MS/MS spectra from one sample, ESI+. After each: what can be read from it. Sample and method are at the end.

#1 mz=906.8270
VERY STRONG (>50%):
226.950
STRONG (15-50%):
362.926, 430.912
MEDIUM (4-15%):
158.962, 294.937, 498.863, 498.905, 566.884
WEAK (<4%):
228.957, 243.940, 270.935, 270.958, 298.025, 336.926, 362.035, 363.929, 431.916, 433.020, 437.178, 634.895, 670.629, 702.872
Reads as salt cluster ion (C13H13O26Na14+). Confidence 0.90. RT 11.1 min.

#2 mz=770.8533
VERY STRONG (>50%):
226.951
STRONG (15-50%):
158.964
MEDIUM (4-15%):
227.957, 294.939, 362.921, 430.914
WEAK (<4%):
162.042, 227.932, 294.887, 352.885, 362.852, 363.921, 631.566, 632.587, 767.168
Reads as salt cluster ion (C11H7O18F6Na10+). A better scan would help confirm this. Confidence 0.88. RT 11.1 min.

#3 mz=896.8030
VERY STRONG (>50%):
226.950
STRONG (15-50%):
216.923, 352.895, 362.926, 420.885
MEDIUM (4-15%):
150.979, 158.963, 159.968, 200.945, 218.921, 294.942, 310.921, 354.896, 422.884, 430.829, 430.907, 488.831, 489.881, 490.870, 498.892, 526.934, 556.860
Reads as salt cluster ion (C12H12O24ClNa14+). Confidence 0.59. RT 10.5 min.

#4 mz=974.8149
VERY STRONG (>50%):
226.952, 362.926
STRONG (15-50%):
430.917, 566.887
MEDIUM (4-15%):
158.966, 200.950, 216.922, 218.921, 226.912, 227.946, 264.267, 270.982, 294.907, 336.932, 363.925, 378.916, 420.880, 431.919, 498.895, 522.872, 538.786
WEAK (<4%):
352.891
Reads as salt cluster ion (C14H14O28Na15+). Confidence 0.65. RT 10.1 min.

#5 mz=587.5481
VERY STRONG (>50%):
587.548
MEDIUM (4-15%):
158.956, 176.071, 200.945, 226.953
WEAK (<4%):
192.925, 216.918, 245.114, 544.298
Likely inorganic or metal-containing ion. A better scan would help confirm this. Confidence 0.77. RT 10.6 min.

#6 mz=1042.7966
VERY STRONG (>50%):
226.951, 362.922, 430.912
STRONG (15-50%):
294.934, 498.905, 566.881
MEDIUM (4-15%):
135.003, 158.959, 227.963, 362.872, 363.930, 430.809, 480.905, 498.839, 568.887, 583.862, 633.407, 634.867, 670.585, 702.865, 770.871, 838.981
Reads as salt cluster ion (C15H13O28F3Na15+). Confidence 0.95. RT 11.4 min.

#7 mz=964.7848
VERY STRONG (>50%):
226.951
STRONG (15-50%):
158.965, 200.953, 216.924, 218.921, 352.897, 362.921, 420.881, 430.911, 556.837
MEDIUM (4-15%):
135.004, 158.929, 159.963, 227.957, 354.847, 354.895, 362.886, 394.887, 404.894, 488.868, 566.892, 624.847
Reads as salt cluster ion (C13H13O26ClNa15+). A better scan would help confirm this. Confidence 0.70. RT 10.1 min.

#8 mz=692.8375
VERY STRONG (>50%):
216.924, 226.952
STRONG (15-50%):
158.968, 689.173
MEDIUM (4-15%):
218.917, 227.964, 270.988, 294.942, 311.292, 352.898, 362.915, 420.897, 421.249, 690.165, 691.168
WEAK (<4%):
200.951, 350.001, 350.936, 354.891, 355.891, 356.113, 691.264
Likely inorganic or metal-containing ion. Confidence 0.80. RT 10.3 min.

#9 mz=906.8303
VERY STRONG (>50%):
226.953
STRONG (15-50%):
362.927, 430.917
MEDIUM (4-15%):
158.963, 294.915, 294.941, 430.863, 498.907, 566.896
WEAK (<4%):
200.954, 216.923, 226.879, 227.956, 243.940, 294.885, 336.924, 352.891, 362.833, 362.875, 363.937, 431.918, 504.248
Reads as salt cluster ion (C13H13O26Na14+). Confidence 0.90. RT 10.6 min.

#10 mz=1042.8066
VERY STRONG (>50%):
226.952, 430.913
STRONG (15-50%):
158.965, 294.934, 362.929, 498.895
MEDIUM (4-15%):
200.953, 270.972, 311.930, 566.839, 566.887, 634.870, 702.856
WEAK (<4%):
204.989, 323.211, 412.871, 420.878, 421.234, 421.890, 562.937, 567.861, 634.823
Reads as salt cluster ion (C15H13O28F3Na15+). Confidence 0.95. RT 10.9 min.

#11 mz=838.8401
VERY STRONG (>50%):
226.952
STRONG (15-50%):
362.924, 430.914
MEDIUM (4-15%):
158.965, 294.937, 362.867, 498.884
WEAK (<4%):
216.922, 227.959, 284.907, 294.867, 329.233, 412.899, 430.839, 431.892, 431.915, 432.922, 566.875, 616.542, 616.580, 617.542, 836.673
Reads as salt cluster ion (C12H8O20F6Na11+). Confidence 0.89. RT 10.6 min.

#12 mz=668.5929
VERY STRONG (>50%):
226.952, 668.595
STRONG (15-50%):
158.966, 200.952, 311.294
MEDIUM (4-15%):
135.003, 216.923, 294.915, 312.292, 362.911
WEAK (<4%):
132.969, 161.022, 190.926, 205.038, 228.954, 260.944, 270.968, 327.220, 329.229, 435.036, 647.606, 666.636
Likely inorganic or metal-containing ion. Confidence 0.80. RT 10.7 min.

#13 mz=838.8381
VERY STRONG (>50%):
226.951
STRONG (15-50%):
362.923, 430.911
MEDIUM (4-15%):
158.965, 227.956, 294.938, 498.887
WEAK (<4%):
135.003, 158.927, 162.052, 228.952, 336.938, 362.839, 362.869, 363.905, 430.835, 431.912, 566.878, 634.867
Reads as salt cluster ion (C12H8O20F6Na11+). Confidence 0.89. RT 11.1 min.

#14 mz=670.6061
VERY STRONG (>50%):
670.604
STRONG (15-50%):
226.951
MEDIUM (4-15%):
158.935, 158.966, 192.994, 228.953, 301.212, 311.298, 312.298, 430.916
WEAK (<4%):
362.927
Likely inorganic or metal-containing ion. A better scan would help confirm this. Confidence 0.78. RT 11.4 min.

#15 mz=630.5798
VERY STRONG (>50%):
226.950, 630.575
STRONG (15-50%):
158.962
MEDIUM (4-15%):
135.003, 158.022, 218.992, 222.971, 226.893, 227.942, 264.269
Ion formula probably C41H76NO3+. A better scan would help confirm this. Some main peaks are unassigned, so the spectrum may be mixed. RT 11.1 min.

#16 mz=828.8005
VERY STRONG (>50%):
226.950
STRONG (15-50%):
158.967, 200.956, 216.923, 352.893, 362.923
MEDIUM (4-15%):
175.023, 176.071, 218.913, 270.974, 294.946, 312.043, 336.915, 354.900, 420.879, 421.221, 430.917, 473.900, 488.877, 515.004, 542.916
Reads as salt cluster ion (C11H11O22ClNa13+). Confidence 0.58. RT 11.3 min.

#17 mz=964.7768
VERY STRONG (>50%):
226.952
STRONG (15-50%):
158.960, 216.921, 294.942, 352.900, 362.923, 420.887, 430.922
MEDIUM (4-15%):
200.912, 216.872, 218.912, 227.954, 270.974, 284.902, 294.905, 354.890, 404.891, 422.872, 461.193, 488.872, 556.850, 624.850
Reads as salt cluster ion (C13H13O26ClNa15+). A better scan would help confirm this. Confidence 0.69. RT 10.4 min.

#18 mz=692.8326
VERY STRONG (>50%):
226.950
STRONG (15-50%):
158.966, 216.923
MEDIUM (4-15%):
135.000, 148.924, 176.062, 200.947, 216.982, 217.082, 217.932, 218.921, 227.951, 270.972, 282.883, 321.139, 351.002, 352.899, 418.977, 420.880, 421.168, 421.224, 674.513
Likely inorganic or metal-containing ion. Confidence 0.80. RT 11.0 min.

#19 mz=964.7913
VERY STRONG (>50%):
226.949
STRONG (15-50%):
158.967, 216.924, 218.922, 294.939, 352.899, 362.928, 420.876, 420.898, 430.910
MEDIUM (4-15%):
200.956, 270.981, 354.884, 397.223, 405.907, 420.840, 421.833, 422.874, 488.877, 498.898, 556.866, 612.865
Reads as salt cluster ion (C13H13O26ClNa15+). A better scan would help confirm this. Confidence 0.66. RT 10.3 min.

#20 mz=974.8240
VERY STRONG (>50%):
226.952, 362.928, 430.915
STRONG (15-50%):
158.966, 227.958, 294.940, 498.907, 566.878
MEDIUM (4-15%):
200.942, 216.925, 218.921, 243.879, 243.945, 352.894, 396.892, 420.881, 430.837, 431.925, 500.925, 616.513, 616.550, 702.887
Ion formula probably C63H108NO6+. A better scan would help confirm this. Some main peaks are unassigned, so the spectrum may be mixed. RT 10.7 min.

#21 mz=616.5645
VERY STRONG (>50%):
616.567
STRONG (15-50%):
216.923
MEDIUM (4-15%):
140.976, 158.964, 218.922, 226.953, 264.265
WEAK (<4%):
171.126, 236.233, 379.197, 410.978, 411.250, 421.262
Ion formula probably C40H74NO3+. A better scan would help confirm this. RT 10.6 min.

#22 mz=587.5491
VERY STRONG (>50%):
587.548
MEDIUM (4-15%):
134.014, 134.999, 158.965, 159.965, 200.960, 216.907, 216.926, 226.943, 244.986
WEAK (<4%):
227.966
Likely inorganic or metal-containing ion. A better scan would help confirm this. Confidence 0.78. RT 10.6 min.

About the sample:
Source given for the study: animalia
Mass spectrometer: maXis
Preparation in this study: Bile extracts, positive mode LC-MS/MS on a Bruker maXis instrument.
Method: positive mode LC-MS/MS, maXis
Material: bile
Study: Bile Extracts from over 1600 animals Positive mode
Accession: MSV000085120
